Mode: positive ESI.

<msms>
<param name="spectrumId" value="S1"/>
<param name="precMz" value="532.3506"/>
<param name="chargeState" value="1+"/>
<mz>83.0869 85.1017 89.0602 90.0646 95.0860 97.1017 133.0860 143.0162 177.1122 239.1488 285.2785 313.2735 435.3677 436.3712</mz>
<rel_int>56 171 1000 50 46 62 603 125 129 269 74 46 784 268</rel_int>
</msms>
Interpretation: [M+NH4]+ of C24H50O9S; a weak lead is CCCCCCCCCCCCCCOCCOCCOCCOCCOCCOS(=O)(=O)O or something close to it. Class: Organic sulfuric acids and derivatives. tR 5.9 min.
Ranked candidates for C24H50O9S [M+NH4]+: 58% CCCCCCCCCCCCCCOCCOCCOCCOCCOCCOS(=O)(=O)O; 42% none of these
Fragment ions: 85.1017 = C6H13+; 89.0602 = C4H9O2+; 95.0860 = C7H11+; 97.1017 = C7H13+; 133.0860 = C6H13O3+; 143.0162 = C6H7O2S+; 177.1122 = C8H17O4+; 239.1488 = C10H23O6+; 285.2785 = C18H37O2+; 435.3677 = C24H51O6+ (loss of H3NO3S)

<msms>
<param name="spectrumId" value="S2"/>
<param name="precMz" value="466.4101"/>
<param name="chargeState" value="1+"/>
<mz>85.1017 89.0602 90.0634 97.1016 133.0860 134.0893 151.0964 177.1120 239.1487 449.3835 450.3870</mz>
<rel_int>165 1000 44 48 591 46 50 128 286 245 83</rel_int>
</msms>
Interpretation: [M+NH4]+ of C25H52O6; a weak lead is CCCCCCCCCCCCCCCOCCOCCOCCOCCOCCO or something close to it. Class: Organooxygen compounds. tR 5.9 min.
Ranked candidates for C25H52O6 [M+NH4]+: 54% CCCCCCCCCCCCCCCOCCOCCOCCOCCOCCO; 46% none of these
Fragment ions: 85.1017 = C6H13+; 97.1016 = C7H13+; 151.0964 = C6H15O4+; 239.1487 = C10H23O6+; 449.3835 = C25H53O6+ (loss of NH3)

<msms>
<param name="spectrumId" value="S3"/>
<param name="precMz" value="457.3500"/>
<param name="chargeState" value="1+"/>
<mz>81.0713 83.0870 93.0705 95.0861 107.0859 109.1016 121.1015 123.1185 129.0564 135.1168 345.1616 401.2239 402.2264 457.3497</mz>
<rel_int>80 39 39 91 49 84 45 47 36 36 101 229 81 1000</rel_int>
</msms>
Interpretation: Ion formula probably C24H50NaO6+. This ion alone may not settle the call. tR 5.9 min.

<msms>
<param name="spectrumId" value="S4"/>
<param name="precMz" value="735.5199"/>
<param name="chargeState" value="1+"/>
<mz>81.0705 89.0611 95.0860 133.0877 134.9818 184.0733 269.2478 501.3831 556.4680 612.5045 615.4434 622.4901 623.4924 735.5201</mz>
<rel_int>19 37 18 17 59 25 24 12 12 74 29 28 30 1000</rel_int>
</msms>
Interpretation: By mass alone: 95.0860 C7H11+, 81.0705 C6H9+. tR 5.9 min.

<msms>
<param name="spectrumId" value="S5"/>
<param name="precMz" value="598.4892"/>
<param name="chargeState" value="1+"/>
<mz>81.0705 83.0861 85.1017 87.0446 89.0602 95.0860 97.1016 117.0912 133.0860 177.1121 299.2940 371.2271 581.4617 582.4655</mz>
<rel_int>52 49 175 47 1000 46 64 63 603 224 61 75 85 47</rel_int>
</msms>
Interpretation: [M+NH4]+ of C31H64O9; a weak lead is CCCCCCCCCCCCCCCOCCOCCOCCOCCOCCOCCOCCOCCO or something close to it. Class: Organooxygen compounds. tR 5.9 min.
Ranked candidates for C31H64O9 [M+NH4]+: 67% CCCCCCCCCCCCCCCOCCOCCOCCOCCOCCOCCOCCOCCO; 33% none of these
Fragment ions: 81.0705 = C6H9+; 83.0861 = C6H11+; 85.1017 = C6H13+; 87.0446 = C4H7O2+; 95.0860 = C7H11+; 97.1016 = C7H13+; 117.0912 = C6H13O2+; 371.2271 = C16H35O9+; 581.4617 = C31H65O9+ (loss of NH3)

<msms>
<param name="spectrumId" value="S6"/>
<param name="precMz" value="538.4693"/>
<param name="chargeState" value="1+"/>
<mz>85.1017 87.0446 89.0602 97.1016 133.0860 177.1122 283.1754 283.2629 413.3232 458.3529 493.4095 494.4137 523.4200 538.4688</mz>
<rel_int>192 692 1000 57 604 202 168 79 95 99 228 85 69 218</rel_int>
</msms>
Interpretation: Ion formula probably C29H64NO7+. This spectrum alone may not be enough to confirm it. tR 5.9 min.
Ranked candidates for C29H60O7 [M+NH4]+: 22% CCCCCCCCCCCCCCOCC(C)OCC(C)OCC(C)OCCOCCOCCO; 78% none of these
Fragment ions: 85.1017 = C6H13+; 87.0446 = C4H7O2+; 97.1016 = C7H13+; 283.1754 = C12H27O7+; 283.2629 = C18H35O2+; 493.4095 = C27H57O7+ (loss of C2H7N); 538.4688 = C29H64NO7+ (precursor)

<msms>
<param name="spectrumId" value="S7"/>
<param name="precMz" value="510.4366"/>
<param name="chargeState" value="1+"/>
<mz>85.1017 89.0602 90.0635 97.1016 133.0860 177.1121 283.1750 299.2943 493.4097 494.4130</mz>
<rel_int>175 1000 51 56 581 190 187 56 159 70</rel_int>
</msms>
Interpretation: [M+NH4]+ of C27H56O7; a weak lead is CCCCCCCCCCCCCCCOCCOCCOCCOCCOCCOCCO or something close to it. Class: Organooxygen compounds. tR 5.9 min.
Ranked candidates for C27H56O7 [M+NH4]+: 51% CCCCCCCCCCCCCCCOCCOCCOCCOCCOCCOCCO; 49% none of these
Fragment ions: 85.1017 = C6H13+; 97.1016 = C7H13+; 283.1750 = C12H27O7+; 493.4097 = C27H57O7+ (loss of NH3)

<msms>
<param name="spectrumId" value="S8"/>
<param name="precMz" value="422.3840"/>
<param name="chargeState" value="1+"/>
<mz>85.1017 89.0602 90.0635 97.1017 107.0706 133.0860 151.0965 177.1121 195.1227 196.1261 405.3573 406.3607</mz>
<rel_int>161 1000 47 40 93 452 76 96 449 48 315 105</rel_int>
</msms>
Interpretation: [M+NH4]+ of C23H48O5; a weak lead is 2-[2-[2-(2-pentadecoxyethoxy)ethoxy]ethoxy]ethanol, CCCCCCCCCCCCCCCOCCOCCOCCOCCO or something close to it. Class: Organooxygen compounds. tR 5.9 min.
Ranked candidates for C23H48O5 [M+NH4]+: 53% 2-[2-[2-(2-pentadecoxyethoxy)ethoxy]ethoxy]ethanol, CCCCCCCCCCCCCCCOCCOCCOCCOCCO; 47% none of these
Fragment ions: 85.1017 = C6H13+; 97.1017 = C7H13+; 107.0706 = C4H11O3+; 151.0965 = C6H15O4+; 195.1227 = C8H19O5+; 405.3573 = C23H49O5+ (loss of NH3)

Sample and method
Sample origin: Zea mays
Instrument: Q-Exactive
Method: Q-Exactive LC-MS/MS
Health: infected
Project: 3D-Maize I
Accession: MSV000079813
